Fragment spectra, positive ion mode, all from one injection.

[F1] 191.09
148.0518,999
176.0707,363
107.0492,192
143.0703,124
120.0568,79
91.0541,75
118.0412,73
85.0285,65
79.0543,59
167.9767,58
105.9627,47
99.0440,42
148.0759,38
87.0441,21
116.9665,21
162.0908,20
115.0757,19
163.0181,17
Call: Low-mass fragments fit 143.0703 C7H11O3+, 91.0541 C7H7+, 85.0285 C4H5O2+. No confident formula. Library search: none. It comes off at 57 s.

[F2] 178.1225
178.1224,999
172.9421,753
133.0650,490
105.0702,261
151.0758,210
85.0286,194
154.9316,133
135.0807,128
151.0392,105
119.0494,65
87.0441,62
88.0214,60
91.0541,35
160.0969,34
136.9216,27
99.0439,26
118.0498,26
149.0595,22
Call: Low-mass fragments fit 135.0807 C9H11O+, 105.0702 C8H9+. No confident formula. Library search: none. It comes off at 53 s.

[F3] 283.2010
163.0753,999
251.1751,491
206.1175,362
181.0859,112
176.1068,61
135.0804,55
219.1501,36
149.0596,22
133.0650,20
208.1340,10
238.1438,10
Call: Low-mass fragments fit 135.0804 C9H11O+. No confident formula. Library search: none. It comes off at 58 s.

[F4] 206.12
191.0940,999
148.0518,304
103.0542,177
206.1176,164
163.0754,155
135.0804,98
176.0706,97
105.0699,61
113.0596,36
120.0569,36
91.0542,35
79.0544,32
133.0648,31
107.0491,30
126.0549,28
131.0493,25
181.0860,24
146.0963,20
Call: No confident formula. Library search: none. It comes off at 57 s.

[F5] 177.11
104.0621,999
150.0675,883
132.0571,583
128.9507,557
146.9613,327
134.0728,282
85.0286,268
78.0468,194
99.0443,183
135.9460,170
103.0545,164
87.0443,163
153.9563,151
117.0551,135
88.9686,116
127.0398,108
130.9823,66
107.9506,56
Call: Low-mass fragments fit 117.0551 C5H9O3+. No confident formula. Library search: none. It comes off at 54 s.

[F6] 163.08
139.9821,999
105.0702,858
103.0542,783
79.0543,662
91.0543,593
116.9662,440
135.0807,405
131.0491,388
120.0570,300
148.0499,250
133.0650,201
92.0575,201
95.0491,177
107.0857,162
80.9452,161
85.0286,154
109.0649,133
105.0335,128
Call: No confident formula. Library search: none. It comes off at 56 s.

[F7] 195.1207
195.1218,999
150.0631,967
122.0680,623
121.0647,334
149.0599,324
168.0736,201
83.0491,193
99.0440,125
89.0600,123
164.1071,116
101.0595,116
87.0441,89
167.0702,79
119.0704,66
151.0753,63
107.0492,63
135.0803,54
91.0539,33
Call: Ion formula C11H16NO2+; adduct and structure open. What was isolated is the M+1 isotope of that ion. It comes off at 55 s.

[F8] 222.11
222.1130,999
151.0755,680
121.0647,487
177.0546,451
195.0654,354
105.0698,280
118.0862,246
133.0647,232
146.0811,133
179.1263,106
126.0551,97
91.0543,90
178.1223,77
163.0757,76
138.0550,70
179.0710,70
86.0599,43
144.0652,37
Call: Low-mass fragments fit 146.0811 C6H12NO3+, 126.0551 C6H8NO2+, 118.0862 C5H12NO2+. No confident formula. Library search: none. It comes off at 54 s.

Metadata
Source given for the study: environmental samples
Instrument: Q Exactive
Preparation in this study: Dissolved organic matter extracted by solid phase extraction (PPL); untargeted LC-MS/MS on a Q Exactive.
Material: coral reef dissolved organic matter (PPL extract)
Extract: solid phase extraction PPL
Setting: coral reef incubation experiment
Study: Coral reef DOM - REACTOME Hawaii 2017
